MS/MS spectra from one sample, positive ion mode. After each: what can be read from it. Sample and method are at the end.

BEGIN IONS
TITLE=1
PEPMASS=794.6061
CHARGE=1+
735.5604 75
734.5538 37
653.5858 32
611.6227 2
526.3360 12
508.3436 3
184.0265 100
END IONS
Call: Best ion formula, uncertain: C46H85NO7P+. This scan alone may not settle the call. Observed at 21.7 min.

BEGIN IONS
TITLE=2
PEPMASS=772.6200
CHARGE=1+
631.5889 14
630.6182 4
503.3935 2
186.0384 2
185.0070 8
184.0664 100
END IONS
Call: Best ion formula, uncertain: C44H87NO7P+. Observed at 21.8 min.

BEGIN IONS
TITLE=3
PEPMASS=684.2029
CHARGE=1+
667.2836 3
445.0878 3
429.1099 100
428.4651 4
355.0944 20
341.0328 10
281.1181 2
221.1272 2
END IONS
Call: Likely siloxane background ion. This scan alone may not settle the call. Confidence 0.93. Observed at 21.8 min.

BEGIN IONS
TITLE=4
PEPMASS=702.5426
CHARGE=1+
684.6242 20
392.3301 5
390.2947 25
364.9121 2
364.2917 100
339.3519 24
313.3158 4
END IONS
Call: Best ion formula, uncertain: C39H77NO7P+. This scan alone may not settle the call. Observed at 21.8 min.

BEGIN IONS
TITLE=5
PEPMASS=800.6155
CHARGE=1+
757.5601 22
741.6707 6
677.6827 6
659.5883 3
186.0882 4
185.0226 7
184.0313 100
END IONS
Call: Likely formula C45H86NO8P ([M+H]+, ion C45H87NO8P+). Likely class: Glycerophospholipids. Confidence 0.81. Observed at 21.9 min.
Assigned peaks: 757.5601 = C42H80NO8P+•

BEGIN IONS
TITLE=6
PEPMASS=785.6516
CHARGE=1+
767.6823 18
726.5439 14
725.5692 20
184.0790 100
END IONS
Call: Best ion formula, uncertain: C45H90N2O6P+. This scan alone may not settle the call. Some main peaks are unassigned, so the spectrum may be mixed. Observed at 22.0 min.

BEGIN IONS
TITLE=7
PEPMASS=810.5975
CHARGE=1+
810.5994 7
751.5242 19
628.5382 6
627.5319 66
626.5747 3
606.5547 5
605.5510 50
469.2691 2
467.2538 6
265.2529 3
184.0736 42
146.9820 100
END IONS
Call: Composition C44H86NNaO8P+; not identified further. This scan alone may not settle the call. Confidence 0.92. Observed at 22.0 min.
Assigned peaks: 146.9820 = C2H5NaO4P+; 467.2538 = C23H41NaO6P+; 605.5510 = C39H73O4+; 627.5319 = C39H72NaO4+ loss of C5H14NO4P; 751.5242 = C41H77NaO8P+ loss of C3H9N; 810.5994 = C44H86NNaO8P+ precursor

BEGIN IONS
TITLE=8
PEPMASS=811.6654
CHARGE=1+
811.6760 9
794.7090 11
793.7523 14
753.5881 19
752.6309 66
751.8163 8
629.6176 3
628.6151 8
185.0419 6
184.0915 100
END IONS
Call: Best ion formula, uncertain: C47H92N2O6P+. This scan alone may not settle the call. Some main peaks are unassigned, so the spectrum may be mixed. Observed at 22.2 min.

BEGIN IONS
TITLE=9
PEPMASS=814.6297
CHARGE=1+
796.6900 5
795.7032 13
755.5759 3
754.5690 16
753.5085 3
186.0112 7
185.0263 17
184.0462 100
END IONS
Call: Best ion formula, uncertain: C46H89NO8P+. This scan alone may not settle the call. Observed at 22.2 min.

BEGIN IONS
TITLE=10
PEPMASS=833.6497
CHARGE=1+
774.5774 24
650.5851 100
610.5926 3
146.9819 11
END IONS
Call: Likely formula C47H91N2O6P ([M+Na]+, ion C47H91N2NaO6P+). Confidence 0.83. Observed at 22.2 min.
Assigned peaks: 146.9819 = C2H5NaO4P+; 774.5774 = C44H82NNaO6P+ loss of C3H9N

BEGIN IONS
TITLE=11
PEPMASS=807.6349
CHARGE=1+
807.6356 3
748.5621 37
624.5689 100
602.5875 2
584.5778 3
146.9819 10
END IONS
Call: Tentatively the lipid SM 40:2;O2 (C45H89N2O6P, [M+Na]+). Confidence 0.51. Observed at 22.3 min.
Assigned peaks: 146.9819 = C2H5NaO4P+; 748.5621 = C42H80NNaO6P+ loss of C3H9N; 807.6356 = C45H89N2NaO6P+ precursor

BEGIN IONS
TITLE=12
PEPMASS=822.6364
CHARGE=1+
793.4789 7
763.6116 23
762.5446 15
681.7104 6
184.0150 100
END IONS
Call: Likely formula C48H88NO7P ([M+H]+, ion C48H89NO7P+). Likely class: Glycerophospholipids. This scan alone may not settle the call. Confidence 0.75. Observed at 22.4 min.
Assigned peaks: 184.0150 = C7H7NO3P+

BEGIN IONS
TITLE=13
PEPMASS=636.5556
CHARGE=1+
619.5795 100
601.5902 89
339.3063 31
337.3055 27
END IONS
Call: Likely inorganic or metal-containing ion. Confidence 0.80. Observed at 22.5 min.

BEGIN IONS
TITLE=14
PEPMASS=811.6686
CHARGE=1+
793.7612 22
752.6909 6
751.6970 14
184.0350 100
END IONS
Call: Best ion formula, uncertain: C47H92N2O6P+. This scan alone may not settle the call. Observed at 22.5 min.

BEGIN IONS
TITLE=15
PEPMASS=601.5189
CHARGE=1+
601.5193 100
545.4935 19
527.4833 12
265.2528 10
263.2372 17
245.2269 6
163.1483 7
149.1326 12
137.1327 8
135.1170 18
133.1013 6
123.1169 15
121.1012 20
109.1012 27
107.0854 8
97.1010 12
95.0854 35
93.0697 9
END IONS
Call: Best ion formula, uncertain: C39H69O4+. Confidence 0.85. Observed at 22.5 min.
Assigned peaks: 93.0697 = C7H9+; 95.0854 = C7H11+; 97.1010 = C7H13+; 107.0854 = C8H11+; 109.1012 = C8H13+; 121.1012 = C9H13+; 123.1169 = C9H15+; 133.1013 = C10H13+; 135.1170 = C10H15+; 137.1327 = C10H17+; 149.1326 = C11H17+; 163.1483 = C12H19+; 245.2269 = C18H29+; 263.2372 = C18H31O+; 265.2528 = C18H33O+; 527.4833 = C36H63O2+ loss of C3H6O2; 545.4935 = C36H65O3+ loss of C3H4O; 601.5193 = C39H69O4+ precursor

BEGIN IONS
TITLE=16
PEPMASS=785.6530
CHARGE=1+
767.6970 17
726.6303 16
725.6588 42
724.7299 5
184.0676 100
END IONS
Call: Best ion formula, uncertain: C45H90N2O6P+. Observed at 22.6 min.

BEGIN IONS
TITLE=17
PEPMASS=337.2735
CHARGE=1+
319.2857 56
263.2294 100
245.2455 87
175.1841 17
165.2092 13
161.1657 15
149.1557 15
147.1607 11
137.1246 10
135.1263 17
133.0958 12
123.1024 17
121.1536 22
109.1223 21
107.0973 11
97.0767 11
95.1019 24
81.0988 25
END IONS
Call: Best ion formula, uncertain: C21H37O3+. This scan alone may not settle the call. Observed at 22.6 min.

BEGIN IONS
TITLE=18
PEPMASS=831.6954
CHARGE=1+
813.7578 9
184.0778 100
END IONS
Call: Best ion formula, uncertain: C47H96N2O7P+. Observed at 22.6 min.

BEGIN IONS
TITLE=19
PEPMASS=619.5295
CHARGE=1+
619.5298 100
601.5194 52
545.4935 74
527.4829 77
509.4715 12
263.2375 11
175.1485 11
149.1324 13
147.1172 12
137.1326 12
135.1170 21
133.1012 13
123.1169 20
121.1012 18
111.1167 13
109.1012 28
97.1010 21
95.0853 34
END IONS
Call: Likely formula C39H70O5 ([M+H]+, ion C39H71O5+). Confidence 0.85. Observed at 22.6 min.
Assigned peaks: 95.0853 = C7H11+; 97.1010 = C7H13+; 109.1012 = C8H13+; 111.1167 = C8H15+; 121.1012 = C9H13+; 123.1169 = C9H15+; 133.1012 = C10H13+; 135.1170 = C10H15+; 137.1326 = C10H17+; 147.1172 = C11H15+; 149.1324 = C11H17+; 175.1485 = C13H19+; 263.2375 = C18H31O+; 509.4715 = C36H61O+ loss of C3H10O4; 527.4829 = C36H63O2+ loss of C3H8O3; 545.4935 = C36H65O3+ loss of C3H6O2; 601.5194 = C39H69O4+ loss of H2O; 619.5298 = C39H71O5+ precursor

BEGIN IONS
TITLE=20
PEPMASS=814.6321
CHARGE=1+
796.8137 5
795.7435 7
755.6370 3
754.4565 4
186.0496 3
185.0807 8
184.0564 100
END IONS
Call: Best ion formula, uncertain: C46H89NO8P+. Observed at 22.6 min.

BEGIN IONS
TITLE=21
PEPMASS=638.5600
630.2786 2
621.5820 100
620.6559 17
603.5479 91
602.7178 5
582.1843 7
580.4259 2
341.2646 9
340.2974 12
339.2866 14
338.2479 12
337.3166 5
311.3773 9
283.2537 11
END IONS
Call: Likely inorganic or metal-containing ion. Confidence 0.80. Observed at 22.6 min.

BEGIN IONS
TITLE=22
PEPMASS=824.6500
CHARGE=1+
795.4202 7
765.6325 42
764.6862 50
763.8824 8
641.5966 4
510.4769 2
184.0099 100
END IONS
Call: Best ion formula, uncertain: C48H91NO7P+. This scan alone may not settle the call. Some main peaks are unassigned, so the spectrum may be mixed. Observed at 22.7 min.

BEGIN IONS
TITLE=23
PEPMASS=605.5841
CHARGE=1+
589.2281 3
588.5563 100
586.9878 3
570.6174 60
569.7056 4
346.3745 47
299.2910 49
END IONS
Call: Likely inorganic or metal-containing ion. This scan alone may not settle the call. Confidence 0.78. Observed at 22.7 min.

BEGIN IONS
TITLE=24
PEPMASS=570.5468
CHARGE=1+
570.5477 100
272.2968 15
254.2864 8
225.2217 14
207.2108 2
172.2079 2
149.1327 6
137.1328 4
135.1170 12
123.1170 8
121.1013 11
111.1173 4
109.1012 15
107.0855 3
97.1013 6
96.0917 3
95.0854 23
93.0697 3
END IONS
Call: Low-mass fragments fit 149.1327 C11H17+, 137.1328 C10H17+, 135.1170 C10H15+, 123.1170 C9H15+, 121.1013 C9H13+, 111.1173 C8H15+, 109.1012 C8H13+, 107.0855 C8H11+, 97.1013 C7H13+, 95.0854 C7H11+, 93.0697 C7H9+. Observed at 22.7 min.

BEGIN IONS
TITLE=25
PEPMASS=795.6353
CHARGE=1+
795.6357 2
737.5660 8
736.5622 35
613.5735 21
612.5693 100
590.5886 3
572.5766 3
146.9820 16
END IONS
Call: Likely formula C44H89N2O6P ([M+Na]+, ion C44H89N2NaO6P+). Likely class: Sphingolipids. Confidence 0.78. Observed at 22.7 min.
Assigned peaks: 146.9820 = C2H5NaO4P+; 736.5622 = C41H80NNaO6P+ loss of C3H9N; 795.6357 = C44H89N2NaO6P+ precursor

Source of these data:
Acquired on: LTQ Velos ETD
Preparation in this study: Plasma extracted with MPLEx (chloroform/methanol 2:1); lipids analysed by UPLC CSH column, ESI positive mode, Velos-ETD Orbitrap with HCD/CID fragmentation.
Method: LC-MS/MS lipidomics, positive mode
Run type: pooled QC
Title: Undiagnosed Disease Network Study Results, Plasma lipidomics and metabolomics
